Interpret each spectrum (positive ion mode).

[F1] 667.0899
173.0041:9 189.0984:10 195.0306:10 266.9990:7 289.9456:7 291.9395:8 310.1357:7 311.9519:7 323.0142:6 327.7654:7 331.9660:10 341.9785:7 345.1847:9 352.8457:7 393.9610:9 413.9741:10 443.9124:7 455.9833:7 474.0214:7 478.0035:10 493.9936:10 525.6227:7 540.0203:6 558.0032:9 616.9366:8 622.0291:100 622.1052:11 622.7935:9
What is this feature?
Neutral losses: C2H7N to 622.0291. No formula scored well. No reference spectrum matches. Observed at 4.2 min.

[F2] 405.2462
151.1156:14 160.9606:25 177.0897:100 178.0937:19 186.1145:32[C12H14N2+•] 207.1014:76[C12H15O3+] 218.8687:24 221.1151:39[C9H13N6O+] 223.0735:24 253.1344:15 267.1552:32[C10H23N2O6+] 283.1472:12 284.1423:15 285.1597:23[C15H19N5O+•] 297.1694:60[C14H23N3O4+•] 297.1971:18 298.8365:21 300.0539:13 301.1588:13 305.0338:18 322.1602:22 336.9189:13 341.1764:14 347.9516:15 354.9089:21 360.1138:25 361.8285:14 383.1949:19
Which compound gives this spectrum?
Ion formula probably C16H33N6O6+. (p = 0.57). Observed at 4.3 min.
Ranked candidates for C16H32N6O6 [M+H]+: CCOCN(COC)c1nc(N(COC)COC)nc(N(COC)COC)n1, p=0.19; not listed, p=0.81

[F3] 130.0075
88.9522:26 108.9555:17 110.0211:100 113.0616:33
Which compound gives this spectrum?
Ion formula probably C3H4N3OS+. This scan alone may not settle the call. Much of the strong signal is not assigned to this ion. Observed at 4.3 min.

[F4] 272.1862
86.1026:12 93.0778:12 109.1009:26[C8H13+] 115.9579:13 149.1288:17 151.1442:12 159.1173:10[C12H15+] 167.1472:12 187.0035:10 191.1383:19 193.1620:12 195.1017:12[C11H15O3+ (C3H11NO lost)] 195.1383:82[C12H19O2+ (C2H7NO2 lost)] 196.1395:10 203.1700:11 209.1555:13 214.9285:18 230.2202:11 230.8911:11 235.2139:10 237.2225:11 242.1719:19 248.1203:8 248.8845:15 255.1573:100[C14H23O4+ (NH3 lost)] 255.2075:11 256.1664:26 272.1868:23[C14H26NO4+ (precursor)]
Identity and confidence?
Ion formula probably C14H26NO4+. (p = 0.85). Observed at 4.4 min.

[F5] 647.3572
109.1007:12[C8H13+] 133.9239:12 163.0727:12[C6H7N6+] 177.0903:71[C11H13O2+] 187.9592:10 207.0967:94[C7H15N2O5+] 209.1013:10 210.9049:15 223.0425:13 237.1072:15[C8H17N2O6+] 239.1377:15 253.1394:16 269.1327:30 283.1506:100 301.1675:21 315.1776:60 316.1783:18 329.1826:14 541.0114:11 546.9535:11 553.2818:15 553.3150:12[C18H41N12O8+ (C6H6O lost)] 570.3264:11[C23H42N10O7+•] 575.1501:10 588.0269:10 628.7040:12 639.0764:11 644.0096:18
Identity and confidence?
Ion C24H47N12O9+, likely [M+H]+ of C24H46N12O9; structure open. This scan alone may not settle the call. (p = 0.84). Observed at 4.5 min.
Ranked candidates for C24H46N12O9 [M+H]+: COCN(COC)c1nc(NCOCNc2nc(N(COC)COC)nc(N(COC)COC)n2)nc(N(COC)COC)n1, p=0.45; not listed, p=0.55

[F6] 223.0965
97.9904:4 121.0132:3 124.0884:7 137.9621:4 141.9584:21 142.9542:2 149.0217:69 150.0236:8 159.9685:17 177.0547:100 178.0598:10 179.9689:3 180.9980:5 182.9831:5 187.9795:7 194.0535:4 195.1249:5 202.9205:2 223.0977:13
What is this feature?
The ion is C12H15O4+. This scan alone may not settle the call. Observed at 4.6 min.

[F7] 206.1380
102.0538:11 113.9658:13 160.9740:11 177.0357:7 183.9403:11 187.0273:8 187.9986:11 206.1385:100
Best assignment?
Ion formula probably C9H20NO4+. This scan alone may not settle the call. Observed at 4.6 min.

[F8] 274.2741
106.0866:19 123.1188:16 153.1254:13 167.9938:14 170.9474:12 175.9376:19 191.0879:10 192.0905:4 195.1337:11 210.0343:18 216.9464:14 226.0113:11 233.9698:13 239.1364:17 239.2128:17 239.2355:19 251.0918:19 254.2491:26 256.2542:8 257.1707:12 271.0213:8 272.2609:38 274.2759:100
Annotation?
The ion is C16H36NO2+. Observed at 4.7 min.

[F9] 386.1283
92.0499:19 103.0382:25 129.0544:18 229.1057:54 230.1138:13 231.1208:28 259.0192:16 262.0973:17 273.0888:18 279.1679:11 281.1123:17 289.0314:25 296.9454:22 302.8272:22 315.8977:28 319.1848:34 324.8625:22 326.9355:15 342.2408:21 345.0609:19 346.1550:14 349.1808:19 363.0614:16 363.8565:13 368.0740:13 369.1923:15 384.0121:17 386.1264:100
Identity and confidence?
Ion formula probably C18H20N5O3S+. This scan alone may not settle the call. Observed at 4.8 min.

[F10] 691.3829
163.0730:9 177.0883:69[C9H11N3O+•] 178.0965:5[C9H12N3O+] 207.0989:94[C10H13N3O2+•] 208.1024:12 237.1077:4 239.1230:20 253.1356:7 269.1338:9[C21H17+] 283.1511:100[C13H21N3O4+•] 284.1557:13 315.1786:17[C14H25N3O5+•] 329.1917:10[C24H25O+] 345.1871:23[C24H25O2+] 359.2022:54[C25H27O2+] 360.2076:6 377.2222:7[C24H29N2O2+] 445.2117:5[C27H29N2O4+] 551.2904:8 597.3221:32[C39H41N4O2+ (C3H10O3 lost)] 598.3282:6 627.3291:44[C40H43N4O3+ (C2H8O2 lost)] 628.3392:7 629.3384:10[C41H45N2O4+ (CH6N2O lost)] 630.3652:7[C41H48N3O3+ (CH3NO2 lost)] 659.3585:58[C41H47N4O4+ (CH4O lost)] 660.3570:29 673.3768:16[C42H49N4O4+ (H2O lost)]
Identity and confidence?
Ion formula probably C42H51N4O5+. This scan alone may not settle the call. (p = 0.65). Observed at 4.8 min.
Ranked candidates for C42H50N4O5 [M+H]+: CCC12CC3CC4(CN5CCC67C(=C(C(=O)OC)CC8(CCOC48)C56)Nc4ccccc47)CN4c5ccccc5C5(CCN(CC(O)C1O)C25)C34, p=0.18; not listed, p=0.82

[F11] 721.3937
163.0780:35 164.0706:16[C9H10NO2+] 177.0874:53[C6H13N2O4+] 178.0857:16[C10H12NO2+] 207.1026:59[C12H15O3+] 209.0945:18 237.1176:14[C7H17N4O5+] 239.1225:22[C8H19N2O6+] 280.2667:17 283.1489:100[C22H19+] 290.7967:17 302.1799:21 318.9570:18 345.1928:32[C18H25N4O3+] 359.1833:15 433.2570:20 439.0266:16 449.0665:24 467.3240:16 542.6827:22 550.3923:16[C38H50N2O+•] 612.8455:18 627.3337:30[C40H43N4O3+ (C3H10O3 lost)] 629.3560:19[C38H49N2O6+ (C5H4N2 lost)] 636.0370:15 657.3314:21[C42H45N2O5+ (CH8N2O lost)] 663.0480:16 689.3647:65[C42H49N4O5+ (CH4O lost)]
Which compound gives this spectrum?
Ion formula probably C43H53N4O6+. This scan alone may not settle the call. (p = 0.79). Observed at 4.9 min.
Ranked candidates for C43H52N4O6 [M+H]+: CCC1CC2CN3CCc4c([nH]c5c(-c6c(OC)ccc7c8c([nH]c67)C6(C(=O)OC)CC7CC(CC)C6N(CC8)C7)c(O)ccc45)C(C(=O)OC)(C2)C13, p=0.13; COC(=O)C1=C2Nc3ccccc3C23CCN2C(O)C4(CC5CC67CCOC6CCN6CCC(C5N(c5ccccc5OC)C4)C67)C4OCCC4(C1)C23, p=0.04; not listed, p=0.83

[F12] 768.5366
179.0018:2 302.1880:6 376.2596:100[C21H34N3O3+] 377.2663:21 393.2865:37[C21H37N4O3+] 394.2811:8[C20H36N5O3+] 395.2919:3 398.2596:4 414.2104:2 422.0162:3 477.9235:3 489.7567:3 533.7414:2 572.2973:3 662.4329:2 669.2249:2 690.0206:2 709.0779:3 752.5223:3 756.8923:2
What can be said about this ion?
Ion formula probably C42H70N7O6+. Another ion of the same compound would help confirm this. (p = 0.51). Observed at 4.9 min.

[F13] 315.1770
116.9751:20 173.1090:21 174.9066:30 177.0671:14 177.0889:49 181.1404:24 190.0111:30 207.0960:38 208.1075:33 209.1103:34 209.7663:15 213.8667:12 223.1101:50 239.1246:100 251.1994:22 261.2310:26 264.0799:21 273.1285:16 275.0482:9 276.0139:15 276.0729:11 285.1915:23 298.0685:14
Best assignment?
Ion formula probably C12H23N6O4+. This scan alone may not settle the call. Observed at 5.0 min.

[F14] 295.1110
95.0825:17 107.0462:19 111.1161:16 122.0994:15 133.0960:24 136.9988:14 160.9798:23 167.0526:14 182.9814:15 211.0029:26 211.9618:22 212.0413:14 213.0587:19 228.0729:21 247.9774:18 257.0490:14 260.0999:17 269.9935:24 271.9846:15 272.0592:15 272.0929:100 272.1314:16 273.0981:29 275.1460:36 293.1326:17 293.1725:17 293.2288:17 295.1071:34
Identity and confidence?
No formula scored well. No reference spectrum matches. Observed at 5.0 min.

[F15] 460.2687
107.0816:6[C3H11N2O2+] 119.0856:100[C9H11+] 120.0805:7[C8H10N+] 121.0895:4 135.0799:16[C9H11O+] 147.0694:4 163.0720:7 164.0793:4 177.0891:8 193.0148:4 194.0859:4 207.0996:11[C10H13N3O2+•] 225.1142:5[C13H13N4+] 240.1256:4 281.1396:23[C16H17N4O+] 282.1529:4 305.1667:4 364.1877:4 379.9974:4 389.0046:4 409.9138:4 414.7983:4 415.2080:68 416.2111:29 432.0401:4 443.9542:4 458.2320:4 460.2709:41[C27H34N5O2+ (precursor)]
What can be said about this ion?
Ion formula probably C27H34N5O2+. This scan alone may not settle the call. (p = 0.67). Observed at 5.2 min.

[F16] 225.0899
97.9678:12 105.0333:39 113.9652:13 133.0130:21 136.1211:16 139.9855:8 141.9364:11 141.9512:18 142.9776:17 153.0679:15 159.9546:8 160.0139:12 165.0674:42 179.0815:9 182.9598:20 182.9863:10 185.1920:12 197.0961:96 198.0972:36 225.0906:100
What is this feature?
The ion is C15H13O2+. This scan alone may not settle the call. Much of the strong signal is not assigned to this ion. Observed at 5.2 min.

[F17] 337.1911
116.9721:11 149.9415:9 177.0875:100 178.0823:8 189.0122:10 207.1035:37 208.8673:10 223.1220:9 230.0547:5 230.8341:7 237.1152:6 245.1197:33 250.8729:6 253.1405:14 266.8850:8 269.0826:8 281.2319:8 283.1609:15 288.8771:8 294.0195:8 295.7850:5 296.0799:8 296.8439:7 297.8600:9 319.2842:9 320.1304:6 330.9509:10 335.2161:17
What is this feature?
Ion formula probably C21H25N2O2+. Much of the strong signal is not assigned to this ion. Observed at 5.2 min.

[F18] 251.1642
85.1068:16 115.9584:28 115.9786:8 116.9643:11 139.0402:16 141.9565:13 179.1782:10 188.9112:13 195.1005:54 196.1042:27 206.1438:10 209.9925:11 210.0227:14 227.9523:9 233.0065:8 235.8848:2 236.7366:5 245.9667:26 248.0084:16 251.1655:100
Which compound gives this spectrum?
Ion formula probably C15H23O3+. Observed at 5.2 min.

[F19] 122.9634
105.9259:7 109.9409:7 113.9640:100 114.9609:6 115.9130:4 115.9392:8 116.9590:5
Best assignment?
Likely inorganic or metal-containing ion. (p = 0.80). Observed at 5.3 min.

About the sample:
Source: Homo sapiens
Acquired on: maXis
Study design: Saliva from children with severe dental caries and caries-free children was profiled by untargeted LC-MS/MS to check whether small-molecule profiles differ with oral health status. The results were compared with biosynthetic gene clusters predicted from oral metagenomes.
Run details: dentition stage: Primary; extract: methanol-water (4:1); clinical group: severe dental caries; material: saliva; method: C18 reverse phase, ESI positive, maXis
Study: Children Saliva
